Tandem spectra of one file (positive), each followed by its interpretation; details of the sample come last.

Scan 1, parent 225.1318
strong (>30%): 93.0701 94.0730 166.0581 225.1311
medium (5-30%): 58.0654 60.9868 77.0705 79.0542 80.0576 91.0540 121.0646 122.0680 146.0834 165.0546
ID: Precursor loses C3H9N to 166.0581. Small ions: 121.0646 C8H9O+, 93.0701 C7H9+, 91.0540 C7H7+, 79.0542 C6H7+, 77.0705 C2H9N2O+, 58.0654 C3H8N+. Often a marker: 91.0540 (benzyl or tropylium); isomers are possible. RT = 370 s

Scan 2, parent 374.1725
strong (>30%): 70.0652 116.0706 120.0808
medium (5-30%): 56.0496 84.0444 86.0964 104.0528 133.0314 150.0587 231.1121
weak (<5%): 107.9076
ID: Best ion formula, uncertain: C19H24N3O5+. This scan alone may not settle the call. Confidence 0.85. RT = 257 s.
Annotated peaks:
  56.0496 = C3H6N+
  70.0652 = C4H8N+
  84.0444 = C4H6NO+
  86.0964 = C5H12N+
  116.0706 = C5H10NO2+
  120.0808 = C8H10N+
  231.1121 = C13H15N2O2+
Possible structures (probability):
  O=C1CCC(C(=O)NC(Cc2ccccc2)C(=O)N2CCCC2C(=O)O)N1 as [M+H]+, p=48%
  Glu-Phe-Pro, NC(CCC(=O)O)C(=O)NC(Cc1ccccc1)C(=O)N1CCCC1C(=O)O as [M+H-H2O]+, p=6%
  not listed, p=46%

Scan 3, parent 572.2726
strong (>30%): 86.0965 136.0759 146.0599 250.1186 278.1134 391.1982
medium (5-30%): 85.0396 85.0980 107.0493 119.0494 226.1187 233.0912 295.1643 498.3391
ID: Small ions: 136.0759 C8H10NO+, 107.0493 C7H7O+, 86.0965 C5H12N+, 85.0396 C3H5N2O+. Often a marker: 136.0759 (tyrosine immonium), 86.0965 (leucine or isoleucine immonium); isomers are possible. RT = 233 s

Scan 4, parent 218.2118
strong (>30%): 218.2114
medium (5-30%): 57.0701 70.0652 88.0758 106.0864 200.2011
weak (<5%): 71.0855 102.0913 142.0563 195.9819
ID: Tentatively 2-[2-hydroxyethyl(octyl)amino]ethanol, CCCCCCCCN(CCO)CCO (C12H27NO2, [M+H]+). Confidence 0.60. RT = 279 s.
Annotated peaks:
  57.0701 = C4H9+
  70.0652 = C4H8N+
  71.0855 = C5H11+
  88.0758 = C4H10NO+
  102.0913 = C5H12NO+
  106.0864 = C4H12NO2+
  200.2011 = C12H26NO+
  218.2114 = precursor
Possible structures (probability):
  2-[2-hydroxyethyl(octyl)amino]ethanol, CCCCCCCCN(CCO)CCO as [M+H]+, p=60%
  Dodecanoic acid, CCCCCCCCCCCC(=O)O as [M+NH4]+, p=7%
  not listed, p=33%

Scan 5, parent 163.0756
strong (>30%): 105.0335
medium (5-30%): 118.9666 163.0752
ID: C10H11O2+; most likely C10H10O2 as [M+H]+. No structure assigned. This scan alone may not settle the call. Confidence 0.78. RT = 342 s.
Annotated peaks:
  105.0335 = C7H5O+
  163.0752 = precursor
Possible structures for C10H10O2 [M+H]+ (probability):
  Allyl benzoate, C=CCOC(=O)c1ccccc1, p=28%
  Benzoylacetone, CC(=O)CC(=O)c1ccccc1, p=8%
  1-(7-methoxycyclohepta-1,3,4,6-tetraen-1-yl)ethanone, COC1=CC=C=CC=C1C(C)=O, p=7%
  not listed, p=57%

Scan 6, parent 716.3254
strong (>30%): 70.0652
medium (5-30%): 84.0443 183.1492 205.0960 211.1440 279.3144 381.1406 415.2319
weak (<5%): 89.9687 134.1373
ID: Small ions: 84.0443 C4H6NO+, 70.0652 C4H8N+. Often a marker: 84.0443 (glutamate or glutamine fragment), 70.0652 (proline immonium); isomers are possible. RT = 265 s

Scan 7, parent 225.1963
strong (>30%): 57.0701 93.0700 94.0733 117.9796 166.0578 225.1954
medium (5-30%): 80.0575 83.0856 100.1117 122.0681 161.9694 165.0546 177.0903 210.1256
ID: Composition C13H25N2O+; not identified further. RT = 363 s

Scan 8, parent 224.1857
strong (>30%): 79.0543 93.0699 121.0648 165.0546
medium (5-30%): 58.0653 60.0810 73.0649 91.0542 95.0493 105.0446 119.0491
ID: Best ion formula, uncertain: C10H26NO4+. Confidence 0.65. RT = 271 s.
Annotated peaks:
  73.0649 = C4H9O+
  79.0543 = C6H7+
  91.0542 = C7H7+
  93.0699 = C7H9+
  95.0493 = C6H7O+

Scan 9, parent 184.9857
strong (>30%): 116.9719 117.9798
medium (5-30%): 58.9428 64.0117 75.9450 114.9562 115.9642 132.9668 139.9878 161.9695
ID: Likely inorganic or metal-containing ion. Confidence 0.80. RT = 250 s

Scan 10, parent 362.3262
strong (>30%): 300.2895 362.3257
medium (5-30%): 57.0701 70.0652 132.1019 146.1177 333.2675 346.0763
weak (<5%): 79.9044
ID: Tentatively CCCCCCCCCCCCN(CCOCCO)CCOCCO or a related isomer (C20H43NO4, [M+H]+). Confidence 0.61. RT = 361 s.
Annotated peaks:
  57.0701 = C4H9+
  70.0652 = C4H8N+
  132.1019 = C6H14NO2+
  146.1177 = C7H16NO2+
  300.2895 = C18H38NO2+
  362.3257 = precursor
Possible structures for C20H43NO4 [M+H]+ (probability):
  CCCCCCCCCCCCN(CCOCCO)CCOCCO, p=61%
  not listed, p=39%

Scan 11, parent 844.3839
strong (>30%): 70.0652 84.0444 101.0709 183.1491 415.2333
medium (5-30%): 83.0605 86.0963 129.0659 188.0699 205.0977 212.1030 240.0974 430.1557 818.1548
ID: Small ions: 129.0659 C5H9N2O2+, 101.0709 C4H9N2O+, 86.0963 C5H12N+, 84.0444 C4H6NO+, 83.0605 C4H7N2+, 70.0652 C4H8N+. Often a marker: 86.0963 (leucine or isoleucine immonium), 84.0444 (glutamate or glutamine fragment), 70.0652 (proline immonium); isomers are possible. RT = 258 s

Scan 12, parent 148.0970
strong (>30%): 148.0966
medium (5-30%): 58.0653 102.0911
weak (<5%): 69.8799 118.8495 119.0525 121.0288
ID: Composition C6H14NO3+; not identified further. This scan alone may not settle the call. Confidence 0.98. RT = 311 s.
Annotated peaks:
  58.0653 = C3H8N+
  102.0911 = C5H12NO+
  148.0966 = precursor

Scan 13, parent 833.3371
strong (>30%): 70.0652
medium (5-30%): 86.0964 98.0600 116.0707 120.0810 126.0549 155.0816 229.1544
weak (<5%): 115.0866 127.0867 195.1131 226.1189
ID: Small ions: 155.0816 C7H11N2O2+, 126.0549 C6H8NO2+, 120.0810 C8H10N+, 116.0707 C5H10NO2+, 98.0600 C5H8NO+, 86.0964 C5H12N+, 70.0652 C4H8N+. Often a marker: 70.0652 (proline immonium); isomers are possible. RT = 268 s

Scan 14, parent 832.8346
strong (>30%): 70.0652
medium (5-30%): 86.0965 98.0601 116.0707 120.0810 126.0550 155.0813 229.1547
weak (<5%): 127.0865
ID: Small ions: 155.0813 C7H11N2O2+, 126.0550 C6H8NO2+, 120.0810 C8H10N+, 116.0707 C5H10NO2+, 98.0601 C5H8NO+, 86.0965 C5H12N+, 70.0652 C4H8N+. Often a marker: 70.0652 (proline immonium); isomers are possible. RT = 267 s

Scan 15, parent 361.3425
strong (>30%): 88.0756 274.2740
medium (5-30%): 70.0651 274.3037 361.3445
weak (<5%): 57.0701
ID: Tentative formulas, best first: C20H45N2O3+ (86% of fragment height). If C20H45N2O3+: assigned ions: 274.2740 C16H36NO2+, 88.0756 C4H10NO+, 70.0651 C4H8N+, 57.0701 C4H9+. RT = 302 s

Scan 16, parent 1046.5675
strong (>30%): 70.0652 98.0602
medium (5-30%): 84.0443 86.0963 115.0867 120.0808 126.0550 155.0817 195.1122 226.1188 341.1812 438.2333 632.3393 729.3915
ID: Small ions: 155.0817 C7H11N2O2+, 126.0550 C6H8NO2+, 120.0808 C8H10N+, 115.0867 C5H11N2O+, 98.0602 C5H8NO+, 86.0963 C5H12N+, 84.0443 C4H6NO+, 70.0652 C4H8N+. Often a marker: 120.0808 (phenylalanine immonium), 70.0652 (proline immonium); isomers are possible. RT = 261 s

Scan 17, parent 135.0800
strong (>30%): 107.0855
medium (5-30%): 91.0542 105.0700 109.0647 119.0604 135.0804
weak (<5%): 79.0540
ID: C9H11O+; most likely C9H10O as [M+H]+. No structure assigned. Confidence 0.88. RT = 398 s.
Annotated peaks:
  79.0540 = C6H7+
  91.0542 = C7H7+
  105.0700 = C8H9+
  107.0855 = C8H11+
  109.0647 = C7H9O+
  135.0804 = precursor
Possible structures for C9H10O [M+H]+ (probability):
  3,4-Dimethylbenzaldehyde, Cc1ccc(C=O)cc1C, p=15%
  2,4-Dimethylbenzaldehyde, Cc1ccc(C=O)c(C)c1, p=7%
  3,5-Dimethylbenzaldehyde, Cc1cc(C)cc(C=O)c1, p=4%
  not listed, p=74%

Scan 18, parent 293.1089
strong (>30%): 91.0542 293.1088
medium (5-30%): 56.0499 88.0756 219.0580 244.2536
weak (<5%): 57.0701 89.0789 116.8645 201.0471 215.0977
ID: Likely Benzyldiphenylphosphine oxide, O=P(Cc1ccccc1)(c1ccccc1)c1ccccc1 (C19H17OP, [M+H]+). RT = 359 s

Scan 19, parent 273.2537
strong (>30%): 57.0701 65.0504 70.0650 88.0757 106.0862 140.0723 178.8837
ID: Best ion formula, uncertain: C15H33N2O2+. Confidence 0.72. RT = 355 s.
Annotated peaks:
  57.0701 = C4H9+
  70.0650 = C4H8N+
  88.0757 = C4H10NO+
  106.0862 = C4H12NO2+

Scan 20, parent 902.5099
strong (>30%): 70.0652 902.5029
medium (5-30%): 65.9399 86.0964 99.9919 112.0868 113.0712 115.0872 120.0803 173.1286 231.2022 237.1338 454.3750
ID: Small ions: 173.1286 C8H17N2O2+, 120.0803 C8H10N+, 115.0872 C5H11N2O+, 113.0712 C5H9N2O+, 112.0868 C5H10N3+, 86.0964 C5H12N+, 70.0652 C4H8N+. Often a marker: 70.0652 (proline immonium); isomers are possible. RT = 254 s

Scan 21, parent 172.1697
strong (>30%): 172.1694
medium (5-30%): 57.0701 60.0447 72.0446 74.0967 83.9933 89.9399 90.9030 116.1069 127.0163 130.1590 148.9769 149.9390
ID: Tentatively N,N-Dibutylacetamide, CCCCN(CCCC)C(C)=O (C10H21NO, [M+H]+). Confidence 0.63. RT = 367 s.
Annotated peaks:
  57.0701 = C4H9+
  60.0447 = C2H6NO+
  72.0446 = C3H6NO+
  74.0967 = C4H12N+
  116.1069 = C6H14NO+
  130.1590 = C8H20N+
  172.1694 = precursor
Possible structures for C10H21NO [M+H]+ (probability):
  N,N-Dibutylacetamide, CCCCN(CCCC)C(C)=O, p=63%
  not listed, p=37%

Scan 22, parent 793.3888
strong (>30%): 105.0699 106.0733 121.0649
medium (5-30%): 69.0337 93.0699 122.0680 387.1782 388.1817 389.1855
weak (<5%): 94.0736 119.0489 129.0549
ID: Small ions: 121.0649 C8H9O+, 105.0699 C8H9+, 93.0699 C7H9+, 69.0337 C4H5O+. RT = 374 s

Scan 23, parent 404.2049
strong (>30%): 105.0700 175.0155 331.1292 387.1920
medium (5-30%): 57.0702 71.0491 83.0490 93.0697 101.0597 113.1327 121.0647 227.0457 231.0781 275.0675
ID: C22H30NO6+; most likely C22H26O6 as [M+NH4]+. No structure assigned. Much of the strong signal is not assigned to this ion. RT = 396 s

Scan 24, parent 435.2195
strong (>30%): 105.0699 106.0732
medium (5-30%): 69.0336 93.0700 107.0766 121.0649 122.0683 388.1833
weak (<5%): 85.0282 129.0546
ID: Small ions: 121.0649 C8H9O+, 105.0699 C8H9+, 93.0700 C7H9+, 69.0336 C4H5O+. RT = 374 s

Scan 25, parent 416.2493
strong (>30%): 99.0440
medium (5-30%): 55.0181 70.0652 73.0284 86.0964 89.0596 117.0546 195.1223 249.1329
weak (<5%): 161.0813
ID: C17H38NO10+; most likely C17H34O10 as [M+NH4]+. No structure assigned. Confidence 0.88. RT = 237 s.
Annotated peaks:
  55.0181 = C3H3O+
  73.0284 = C3H5O2+
  89.0596 = C4H9O2+
  99.0440 = C5H7O2+
  117.0546 = C5H9O3+
  161.0813 = C7H13O4+
  195.1223 = C8H19O5+
Possible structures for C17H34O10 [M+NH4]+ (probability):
  O=C(O)CCOCCOCCOCCOCCOCCOCCOCCO, p=26%
  O=C(CCOCCOCCOCCOCCOCCOCCO)OCCO (in silico), p=5%
  O=C(CCOCCOCCOCCOCCO)OCCOCCOCCO (in silico), p=3%
  not listed, p=66%

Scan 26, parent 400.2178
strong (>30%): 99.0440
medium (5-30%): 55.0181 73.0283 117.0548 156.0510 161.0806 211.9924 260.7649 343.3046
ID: C16H34NO10+; most likely C16H30O10 as [M+NH4]+. No structure assigned. This scan alone may not settle the call. Confidence 0.90. RT = 238 s.
Annotated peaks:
  55.0181 = C3H3O+
  73.0283 = C3H5O2+
  99.0440 = C5H7O2+
  117.0548 = C5H9O3+
  156.0510 = C3H10NO6+
  161.0806 = C7H13O4+
Possible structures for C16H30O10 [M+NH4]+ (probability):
  O=C(O)CCOCCOCCOCCOCCOCCOCCC(=O)O, p=39%
  bis[2-[2-(2-hydroxyethoxy)ethoxy]ethyl] butanedioate, O=C(CCC(=O)OCCOCCOCCO)OCCOCCOCCO, p=11%
  COC(=O)COCCOCCOCCOCCOCCOCC(=O)OC, p=4%
  not listed, p=46%

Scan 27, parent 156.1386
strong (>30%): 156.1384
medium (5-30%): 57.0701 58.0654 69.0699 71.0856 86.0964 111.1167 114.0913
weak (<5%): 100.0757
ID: Likely the lipid FA 9:1 amide (C9H17NO, [M+H]+). Confidence 0.78. RT = 248 s.
Annotated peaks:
  57.0701 = C4H9+
  58.0654 = C3H8N+
  69.0699 = C5H9+
  71.0856 = C5H11+
  86.0964 = C5H12N+
  100.0757 = C5H10NO+
  111.1167 = C8H15+
  114.0913 = C6H12NO+
  156.1384 = precursor

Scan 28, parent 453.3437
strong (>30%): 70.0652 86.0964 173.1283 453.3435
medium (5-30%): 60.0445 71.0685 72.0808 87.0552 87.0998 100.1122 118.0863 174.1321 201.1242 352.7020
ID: Tentatively O=C1CCCCC(=O)NCCCCCCNC(=O)CCCCC(=O)NCCCCCCN1 (C24H44N4O4, [M+H]+). This scan alone may not settle the call. Confidence 0.56. RT = 254 s.
Annotated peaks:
  60.0445 = C2H6NO+
  70.0652 = C4H8N+
  72.0808 = C4H10N+
  86.0964 = C5H12N+
  87.0552 = C3H7N2O+
  100.1122 = C6H14N+
  118.0863 = C5H12NO2+
  173.1283 = C8H17N2O2+
  201.1242 = C9H17N2O3+
  453.3435 = precursor
Possible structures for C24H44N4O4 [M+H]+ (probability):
  O=C1CCCCC(=O)NCCCCCCNC(=O)CCCCC(=O)NCCCCCCN1, p=56%
  O=C1CCCCCNC(=O)CCCCCNC(=O)CCCCCNC(=O)CCCCCN1, p=3%
  not listed, p=41%

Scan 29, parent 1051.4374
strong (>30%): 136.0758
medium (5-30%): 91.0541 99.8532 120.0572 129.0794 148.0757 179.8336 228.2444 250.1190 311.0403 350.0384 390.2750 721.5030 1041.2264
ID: Small ions: 136.0758 C8H10NO+, 91.0541 C7H7+. Often a marker: 136.0758 (tyrosine immonium); isomers are possible. RT = 240 s

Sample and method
Organism or sample type: Homo sapiens
Mass spectrometer: Q Exactive
Clinical group: cystic fibrosis
Treatment: before Trikafta
Study: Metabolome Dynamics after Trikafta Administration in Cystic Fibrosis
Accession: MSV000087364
